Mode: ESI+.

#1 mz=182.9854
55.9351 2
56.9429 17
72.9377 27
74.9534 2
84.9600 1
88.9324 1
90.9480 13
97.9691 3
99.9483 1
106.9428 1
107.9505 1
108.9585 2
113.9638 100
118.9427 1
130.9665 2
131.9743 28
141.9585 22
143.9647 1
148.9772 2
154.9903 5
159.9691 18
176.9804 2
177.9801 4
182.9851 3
Reads as inorganic or metal-containing ion. (p = 0.80). Observed at 2.6 min.

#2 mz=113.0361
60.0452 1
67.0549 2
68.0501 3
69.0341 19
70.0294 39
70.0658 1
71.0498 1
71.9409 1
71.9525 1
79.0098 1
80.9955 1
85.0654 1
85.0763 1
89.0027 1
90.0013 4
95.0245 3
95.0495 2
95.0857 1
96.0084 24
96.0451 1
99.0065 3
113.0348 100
Precursor loses HNCO to 70.0294. Tentatively Uracil, O=c1cc[nH]c(=O)[nH]1 (C4H4N2O2, [M+H]+). (p = 0.51). Observed at 2.7 min.
Structure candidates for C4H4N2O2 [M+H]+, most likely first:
  Uracil, O=c1cc[nH]c(=O)[nH]1, p=51%
  other, p=49%

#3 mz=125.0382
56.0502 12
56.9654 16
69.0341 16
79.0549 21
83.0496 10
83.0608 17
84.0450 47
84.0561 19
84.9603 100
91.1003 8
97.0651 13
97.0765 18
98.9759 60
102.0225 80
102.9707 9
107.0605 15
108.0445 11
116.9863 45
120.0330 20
Formula: undetermined. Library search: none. Observed at 2.7 min.

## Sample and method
MS platform: Q Exactive Plus
Study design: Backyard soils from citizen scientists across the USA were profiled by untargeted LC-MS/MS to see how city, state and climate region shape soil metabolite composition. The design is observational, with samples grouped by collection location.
This injection: material: backyard soil; method: C18 reverse phase, positive mode, Q Exactive Plus; state: OK; extract: methanol/dichloromethane/ethyl acetate/acetonitrile 1:1:1:1; setting: city: Tulsa
Data set: Universtiy of Oklahoma USA soils 2019
Keywords: soil, citizen science
